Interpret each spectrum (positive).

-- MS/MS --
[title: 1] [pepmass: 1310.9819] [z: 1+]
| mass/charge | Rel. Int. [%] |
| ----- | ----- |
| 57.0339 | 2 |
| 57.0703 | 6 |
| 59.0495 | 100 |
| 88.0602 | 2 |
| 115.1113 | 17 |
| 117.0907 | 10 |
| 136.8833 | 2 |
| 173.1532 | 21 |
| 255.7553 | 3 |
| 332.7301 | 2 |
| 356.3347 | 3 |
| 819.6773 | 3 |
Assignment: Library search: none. Formula: undetermined. Low-mass fragments fit 59.0495 C3H7O+, 57.0703 C4H9+. RT 554 s.

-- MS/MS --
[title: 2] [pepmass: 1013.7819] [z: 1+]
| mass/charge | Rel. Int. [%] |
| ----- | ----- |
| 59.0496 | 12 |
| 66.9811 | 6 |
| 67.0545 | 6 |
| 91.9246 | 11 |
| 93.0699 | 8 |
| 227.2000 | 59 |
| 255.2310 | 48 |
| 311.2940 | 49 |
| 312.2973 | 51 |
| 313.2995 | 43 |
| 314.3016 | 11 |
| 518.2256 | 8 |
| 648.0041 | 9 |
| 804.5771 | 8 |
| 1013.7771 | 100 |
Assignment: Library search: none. Formula: undetermined. Low-mass fragments fit 93.0699 C7H9+, 67.0545 C5H7+, 59.0496 C3H7O+. RT 561 s.

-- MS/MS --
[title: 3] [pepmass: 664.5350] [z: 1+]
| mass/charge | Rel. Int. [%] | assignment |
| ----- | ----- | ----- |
| 171.1379 | 11 | C10H19O2+ |
| 199.1691 | 13 | C12H23O2+ |
| 227.2006 | 100 | C14H27O2+ |
| 228.2039 | 7 |  |
| 255.2315 | 13 | C16H31O2+ |
| 283.2625 | 10 | C18H35O2+ |
Assignment: [M+NH4]+ of C36H70O9; a weak lead is CCCCCCCCCCCCCCCC(=O)OCCOCCOCCOCCOCCOCCOC(=O)CCCCCCC or something close to it. RT 564 s.
Ranked candidates for C36H70O9 [M+NH4]+: 0.29 CCCCCCCCCCCCCCCC(=O)OCCOCCOCCOCCOCCOCCOC(=O)CCCCCCC; 0.28 CCCCCCCCCCCC(=O)OCCOCCOCCOCCOCCOCCOC(=O)CCCCCCCCCCC; 0.04 CCCCCCCCCCCCCC(=O)OCCOCCOCCOCCOCCOCCOC(=O)CCCCCCCCC (in silico); 0.39 not listed

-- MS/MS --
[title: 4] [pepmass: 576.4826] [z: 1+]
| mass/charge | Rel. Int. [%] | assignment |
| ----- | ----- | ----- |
| 171.1383 | 14 | C10H19O2+ |
| 199.1691 | 8 | C12H23O2+ |
| 227.1779 | 4 |  |
| 227.2005 | 100 | C14H27O2+ |
| 228.2043 | 6 |  |
| 255.2313 | 10 | C16H31O2+ |
| 283.2629 | 12 | C18H35O2+ |
Assignment: [M+NH4]+ of C32H62O7; a weak lead is CCCCCCCCCCCC(=O)OCCOCCOCCOCCOC(=O)CCCCCCCCCCC or something close to it. RT 569 s.
Ranked candidates for C32H62O7 [M+NH4]+: 0.63 CCCCCCCCCCCC(=O)OCCOCCOCCOCCOC(=O)CCCCCCCCCCC; 0.37 not listed

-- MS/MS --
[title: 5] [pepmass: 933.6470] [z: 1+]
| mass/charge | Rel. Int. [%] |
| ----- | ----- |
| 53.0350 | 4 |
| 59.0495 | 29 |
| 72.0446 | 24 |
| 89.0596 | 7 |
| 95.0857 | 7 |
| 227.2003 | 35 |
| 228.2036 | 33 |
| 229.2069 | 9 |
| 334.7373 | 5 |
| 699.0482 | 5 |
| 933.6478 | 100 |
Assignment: [M+Na]+ of C48H94O15; a weak lead is CCCCCCCCCCCC(=O)OCCOCCOCCOCCOCCOCCOCCOCCOCCOCCOCCOCCOC(=O)CCCCCCCCCCC or something close to it. RT 549 s.

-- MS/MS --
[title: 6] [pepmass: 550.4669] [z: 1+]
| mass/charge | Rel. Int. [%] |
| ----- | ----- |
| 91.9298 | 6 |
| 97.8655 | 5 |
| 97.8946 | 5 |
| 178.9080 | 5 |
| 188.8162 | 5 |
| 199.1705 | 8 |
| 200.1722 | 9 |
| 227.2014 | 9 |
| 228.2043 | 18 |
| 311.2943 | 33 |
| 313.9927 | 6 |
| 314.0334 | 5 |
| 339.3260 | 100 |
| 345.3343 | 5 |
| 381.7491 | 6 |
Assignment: Best ion formula, uncertain: C30H64NO7+. A better scan would help confirm this. Much of the strong signal is not assigned to this ion. RT 547 s.

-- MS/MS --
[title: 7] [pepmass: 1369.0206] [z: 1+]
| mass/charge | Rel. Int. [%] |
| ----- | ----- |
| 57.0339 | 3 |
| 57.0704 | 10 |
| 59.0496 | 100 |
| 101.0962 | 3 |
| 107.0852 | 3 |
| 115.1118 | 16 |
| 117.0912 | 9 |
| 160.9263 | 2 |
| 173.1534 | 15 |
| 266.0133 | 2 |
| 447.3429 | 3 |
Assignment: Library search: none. Formula: undetermined. Low-mass fragments fit 117.0912 C6H13O2+, 115.1118 C7H15O+, 59.0496 C3H7O+, 57.0704 C4H9+. RT 562 s.

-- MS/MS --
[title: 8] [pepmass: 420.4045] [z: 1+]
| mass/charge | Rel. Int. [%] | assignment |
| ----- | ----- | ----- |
| 56.8958 | 32 |  |
| 57.0703 | 73 | C4H9+ |
| 63.9626 | 39 |  |
| 69.0704 | 48 | C5H9+ |
| 71.0857 | 100 | C5H11+ |
| 85.1013 | 48 | C6H13+ |
| 89.0597 | 99 |  |
| 90.9767 | 41 |  |
| 98.0099 | 47 |  |
| 133.0857 | 47 |  |
| 146.9833 | 51 |  |
| 151.0962 | 75 | C6H15O4+ |
| 163.9087 | 42 |  |
| 227.2005 | 52 | C14H27O2+ (C10H27NO2 lost) |
| 284.8142 | 51 |  |
| 290.8904 | 49 |  |
Assignment: [M+NH4]+ of C24H50O4; a weak lead is 2-[2-(2-octadecoxyethoxy)ethoxy]ethanol, CCCCCCCCCCCCCCCCCCOCCOCCOCCO or something close to it. A better scan would help confirm this. RT 542 s.
Ranked candidates for C24H50O4 [M+NH4]+: 0.54 2-[2-(2-octadecoxyethoxy)ethoxy]ethanol, CCCCCCCCCCCCCCCCCCOCCOCCOCCO; 0.46 not listed

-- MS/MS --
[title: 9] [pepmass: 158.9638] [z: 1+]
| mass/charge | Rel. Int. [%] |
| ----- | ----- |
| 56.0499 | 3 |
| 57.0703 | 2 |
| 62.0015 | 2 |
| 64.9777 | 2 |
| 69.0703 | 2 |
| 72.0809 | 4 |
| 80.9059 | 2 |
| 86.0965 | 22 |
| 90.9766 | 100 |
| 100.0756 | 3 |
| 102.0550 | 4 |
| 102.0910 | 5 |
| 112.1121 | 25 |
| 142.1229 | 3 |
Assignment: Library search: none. Formula: undetermined. RT 564 s.

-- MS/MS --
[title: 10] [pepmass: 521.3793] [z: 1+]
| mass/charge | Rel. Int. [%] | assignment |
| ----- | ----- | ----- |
| 55.0840 | 3 |  |
| 87.0440 | 16 | C4H7O2+ |
| 89.0597 | 16 |  |
| 119.8574 | 3 |  |
| 133.0860 | 4 |  |
| 258.7362 | 4 |  |
| 311.2934 | 53 | C20H39O2+ |
| 312.2961 | 9 |  |
| 315.6628 | 4 |  |
| 365.8162 | 4 |  |
| 401.3388 | 6 | C25H46NaO2+ (C4H8O4 lost) |
| 461.3600 | 44 | C27H50NaO4+ (C2H4O2 lost) |
| 471.7604 | 4 |  |
| 521.3811 | 100 | C29H54NaO6+ precursor |
Assignment: Likely formula C29H54O6 ([M+Na]+, ion C29H54NaO6+). RT 539 s.

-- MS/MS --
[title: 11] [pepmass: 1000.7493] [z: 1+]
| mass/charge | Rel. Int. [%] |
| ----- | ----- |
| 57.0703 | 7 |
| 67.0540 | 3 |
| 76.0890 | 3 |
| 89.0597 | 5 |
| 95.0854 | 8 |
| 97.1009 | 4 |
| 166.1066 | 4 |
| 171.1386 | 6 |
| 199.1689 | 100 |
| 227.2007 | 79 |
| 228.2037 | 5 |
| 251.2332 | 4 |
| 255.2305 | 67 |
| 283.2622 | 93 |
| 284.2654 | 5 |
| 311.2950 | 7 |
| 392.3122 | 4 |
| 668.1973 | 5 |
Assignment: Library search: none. Formula: undetermined. Low-mass fragments fit 171.1386 C10H19O2+, 95.0854 C7H11+, 57.0703 C4H9+. RT 568 s.

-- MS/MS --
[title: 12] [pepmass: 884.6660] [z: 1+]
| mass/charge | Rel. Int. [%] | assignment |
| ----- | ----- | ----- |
| 57.0703 | 2 |  |
| 95.0854 | 2 |  |
| 171.1378 | 7 | C10H19O2+ |
| 199.1691 | 20 | C12H23O2+ |
| 227.2006 | 100 | C14H27O2+ |
| 228.2037 | 5 |  |
| 255.2315 | 19 | C16H31O2+ |
| 283.2625 | 6 | C18H35O2+ |
Assignment: Likely formula C46H90O14 ([M+NH4]+, ion C46H94NO14+). RT 552 s.
Ranked candidates for C46H90O14 [M+NH4]+: 0.30 CCCCCCCCCCCC(=O)OCCOCCOCCOCCOCCOCCOCCOCCOCCOCCOCCOC(=O)CCCCCCCCCCC; 0.08 CCCCCCCCCCCCCC(=O)OCCOCCOCCOCCOCCOCCOCCOCCOCCOCCOCCOC(=O)CCCCCCCCC (in silico); 0.62 not listed

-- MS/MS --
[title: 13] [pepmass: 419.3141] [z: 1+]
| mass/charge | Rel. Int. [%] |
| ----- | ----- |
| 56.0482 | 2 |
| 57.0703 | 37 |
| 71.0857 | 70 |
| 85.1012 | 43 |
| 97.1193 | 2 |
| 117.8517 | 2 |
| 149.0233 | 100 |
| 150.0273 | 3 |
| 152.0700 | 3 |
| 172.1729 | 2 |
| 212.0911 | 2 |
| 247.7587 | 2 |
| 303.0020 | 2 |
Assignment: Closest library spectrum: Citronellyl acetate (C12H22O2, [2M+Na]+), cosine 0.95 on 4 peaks; too weak to name it. Ranked ion formulas (unconfirmed): C26H43O4+ (65% of fragment height). If right, neutral C26H42O4, [M+H]+. If C26H43O4+: fragment formulas: 149.0233 C8H5O3+, 85.1012 C6H13+, 71.0857 C5H11+, 57.0703 C4H9+. RT 550 s.

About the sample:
Sample origin: Homo sapiens
Acquired on: Q Exactive
Study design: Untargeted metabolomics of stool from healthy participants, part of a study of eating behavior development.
Run details: extract: ethanol-water (9:1); clinical group: healthy; method: C18 RP-UHPLC, Q Exactive, positive mode; material: stool
Dataset: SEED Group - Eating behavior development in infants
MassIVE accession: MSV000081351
